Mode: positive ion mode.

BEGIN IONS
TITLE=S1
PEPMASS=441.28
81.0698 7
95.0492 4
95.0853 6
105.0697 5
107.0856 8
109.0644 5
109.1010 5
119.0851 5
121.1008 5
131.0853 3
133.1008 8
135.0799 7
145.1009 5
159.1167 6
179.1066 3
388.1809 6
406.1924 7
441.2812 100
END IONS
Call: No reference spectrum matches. Formula: undetermined. Fragments with one fitting formula: 159.1167 C12H15+, 135.0799 C9H11O+, 131.0853 C10H11+, 119.0851 C9H11+, 109.1010 C8H13+, 109.0644 C7H9O+, 107.0856 C8H11+, 105.0697 C8H9+, 95.0853 C7H11+, 95.0492 C6H7O+, 81.0698 C6H9+. Observed at 7.0 min.

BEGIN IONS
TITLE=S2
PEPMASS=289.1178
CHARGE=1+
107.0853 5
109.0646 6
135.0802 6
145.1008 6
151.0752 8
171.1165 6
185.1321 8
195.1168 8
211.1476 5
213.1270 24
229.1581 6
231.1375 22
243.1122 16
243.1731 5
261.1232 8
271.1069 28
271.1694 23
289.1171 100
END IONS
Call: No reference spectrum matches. Formula: undetermined. Fragments with one fitting formula: 171.1165 C13H15+, 135.0802 C9H11O+, 109.0646 C7H9O+, 107.0853 C8H11+. Observed at 7.6 min.

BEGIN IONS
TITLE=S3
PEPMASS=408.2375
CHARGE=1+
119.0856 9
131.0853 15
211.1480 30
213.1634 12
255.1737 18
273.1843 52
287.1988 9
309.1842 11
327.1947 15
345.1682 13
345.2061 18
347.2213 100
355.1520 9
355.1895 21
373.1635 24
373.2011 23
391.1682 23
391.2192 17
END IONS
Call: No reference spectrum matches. Formula: undetermined. Fragments with one fitting formula: 131.0853 C10H11+, 119.0856 C9H11+. Observed at 7.3 min.

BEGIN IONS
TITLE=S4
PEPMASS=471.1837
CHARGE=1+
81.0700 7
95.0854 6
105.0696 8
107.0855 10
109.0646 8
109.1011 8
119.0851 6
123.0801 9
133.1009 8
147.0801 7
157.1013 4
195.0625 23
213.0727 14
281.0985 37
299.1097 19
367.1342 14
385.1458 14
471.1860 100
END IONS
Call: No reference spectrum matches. Formula: undetermined. Fragments with one fitting formula: 157.1013 C12H13+, 123.0801 C8H11O+, 119.0851 C9H11+, 109.1011 C8H13+, 109.0646 C7H9O+, 107.0855 C8H11+, 105.0696 C8H9+, 95.0854 C7H11+, 81.0700 C6H9+. Observed at 7.2 min.

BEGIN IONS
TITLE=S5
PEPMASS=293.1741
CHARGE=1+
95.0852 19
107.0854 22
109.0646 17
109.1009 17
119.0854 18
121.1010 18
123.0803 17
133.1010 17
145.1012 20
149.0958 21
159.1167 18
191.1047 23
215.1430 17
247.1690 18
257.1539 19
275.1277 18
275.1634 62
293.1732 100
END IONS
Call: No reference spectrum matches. Formula: undetermined. Fragments with one fitting formula: 159.1167 C12H15+, 149.0958 C10H13O+, 123.0803 C8H11O+, 119.0854 C9H11+, 109.1009 C8H13+, 109.0646 C7H9O+, 107.0854 C8H11+, 95.0852 C7H11+. Observed at 7.3 min.

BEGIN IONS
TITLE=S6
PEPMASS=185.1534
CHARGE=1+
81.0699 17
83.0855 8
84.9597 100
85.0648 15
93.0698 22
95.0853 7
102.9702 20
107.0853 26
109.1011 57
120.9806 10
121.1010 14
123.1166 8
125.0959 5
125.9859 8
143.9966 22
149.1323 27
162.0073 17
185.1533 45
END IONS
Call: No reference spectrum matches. Formula: undetermined. Fragments with one fitting formula: 125.0959 C8H13O+, 123.1166 C9H15+, 109.1011 C8H13+, 95.0853 C7H11+, 85.0648 C5H9O+, 83.0855 C6H11+, 81.0699 C6H9+. Observed at 7.5 min.

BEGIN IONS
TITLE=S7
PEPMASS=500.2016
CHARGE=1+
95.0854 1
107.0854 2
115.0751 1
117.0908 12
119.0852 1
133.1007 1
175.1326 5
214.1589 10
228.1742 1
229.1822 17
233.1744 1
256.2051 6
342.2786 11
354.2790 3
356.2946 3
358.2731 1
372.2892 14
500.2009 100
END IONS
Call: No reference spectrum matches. Formula: undetermined. Fragments with one fitting formula: 119.0852 C9H11+, 117.0908 C6H13O2+, 115.0751 C6H11O2+, 107.0854 C8H11+, 95.0854 C7H11+. Observed at 7.6 min.

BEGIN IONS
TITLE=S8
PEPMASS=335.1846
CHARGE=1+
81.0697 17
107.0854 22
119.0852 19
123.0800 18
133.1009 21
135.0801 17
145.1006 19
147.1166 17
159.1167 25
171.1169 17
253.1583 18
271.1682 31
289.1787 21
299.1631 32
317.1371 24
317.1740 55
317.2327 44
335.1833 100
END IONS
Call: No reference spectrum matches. Formula: undetermined. Fragments with one fitting formula: 171.1169 C13H15+, 159.1167 C12H15+, 147.1166 C11H15+, 135.0801 C9H11O+, 123.0800 C8H11O+, 119.0852 C9H11+, 107.0854 C8H11+, 81.0697 C6H9+. Observed at 7.4 min.

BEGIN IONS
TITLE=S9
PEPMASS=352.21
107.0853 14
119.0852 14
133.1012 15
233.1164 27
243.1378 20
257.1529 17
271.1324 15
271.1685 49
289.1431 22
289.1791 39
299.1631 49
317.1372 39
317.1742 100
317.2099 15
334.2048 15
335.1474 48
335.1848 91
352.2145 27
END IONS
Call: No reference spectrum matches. Formula: undetermined. Fragments with one fitting formula: 119.0852 C9H11+, 107.0853 C8H11+. Observed at 7.4 min.

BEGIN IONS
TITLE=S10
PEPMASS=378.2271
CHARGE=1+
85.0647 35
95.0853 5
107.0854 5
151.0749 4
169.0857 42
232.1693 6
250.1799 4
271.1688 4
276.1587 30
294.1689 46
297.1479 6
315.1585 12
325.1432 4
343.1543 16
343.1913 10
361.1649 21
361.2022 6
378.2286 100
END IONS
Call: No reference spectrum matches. Formula: undetermined. Fragments with one fitting formula: 107.0854 C8H11+, 95.0853 C7H11+, 85.0647 C5H9O+. Observed at 7.3 min.

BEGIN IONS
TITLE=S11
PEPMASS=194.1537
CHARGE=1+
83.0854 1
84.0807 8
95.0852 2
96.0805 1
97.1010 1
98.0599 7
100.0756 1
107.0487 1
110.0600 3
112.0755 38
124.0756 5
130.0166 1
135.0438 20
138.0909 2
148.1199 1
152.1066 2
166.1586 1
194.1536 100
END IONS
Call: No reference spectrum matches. Formula: undetermined. Fragments with one fitting formula: 124.0756 C7H10NO+, 112.0755 C6H10NO+, 110.0600 C6H8NO+, 98.0599 C5H8NO+, 84.0807 C5H10N+. Observed at 7.5 min.

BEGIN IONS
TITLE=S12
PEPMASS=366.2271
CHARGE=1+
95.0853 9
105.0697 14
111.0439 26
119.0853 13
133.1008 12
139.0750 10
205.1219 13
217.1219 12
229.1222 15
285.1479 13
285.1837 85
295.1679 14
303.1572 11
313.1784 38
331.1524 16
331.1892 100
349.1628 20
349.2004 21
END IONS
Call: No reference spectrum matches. Formula: undetermined. Fragments with one fitting formula: 119.0853 C9H11+, 111.0439 C6H7O2+, 105.0697 C8H9+, 95.0853 C7H11+. Observed at 7.6 min.

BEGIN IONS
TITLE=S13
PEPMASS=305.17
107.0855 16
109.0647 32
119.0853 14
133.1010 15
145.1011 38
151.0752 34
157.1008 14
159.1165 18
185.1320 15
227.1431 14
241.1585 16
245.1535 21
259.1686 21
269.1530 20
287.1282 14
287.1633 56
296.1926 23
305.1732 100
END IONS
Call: Reads as calcium adduct ion (CaC13H31NO2S+). Estimated probability 0.53. Observed at 7.1 min.

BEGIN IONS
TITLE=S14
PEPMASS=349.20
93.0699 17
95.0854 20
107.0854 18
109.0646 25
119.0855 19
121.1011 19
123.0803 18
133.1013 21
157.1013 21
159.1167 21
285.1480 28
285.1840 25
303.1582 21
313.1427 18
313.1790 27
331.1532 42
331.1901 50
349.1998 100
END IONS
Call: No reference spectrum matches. Formula: undetermined. Fragments with one fitting formula: 159.1167 C12H15+, 157.1013 C12H13+, 123.0803 C8H11O+, 119.0855 C9H11+, 109.0646 C7H9O+, 107.0854 C8H11+, 95.0854 C7H11+, 93.0699 C7H9+. Observed at 7.1 min.

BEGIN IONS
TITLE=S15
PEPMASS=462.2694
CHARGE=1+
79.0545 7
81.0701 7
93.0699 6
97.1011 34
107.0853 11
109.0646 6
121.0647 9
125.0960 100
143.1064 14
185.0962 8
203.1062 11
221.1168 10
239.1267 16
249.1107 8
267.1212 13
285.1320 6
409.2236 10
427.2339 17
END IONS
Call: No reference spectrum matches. Formula: undetermined. Fragments with one fitting formula: 143.1064 C8H15O2+, 125.0960 C8H13O+, 121.0647 C8H9O+, 109.0646 C7H9O+, 107.0853 C8H11+, 97.1011 C7H13+, 93.0699 C7H9+, 81.0701 C6H9+, 79.0545 C6H7+. Observed at 7.0 min.
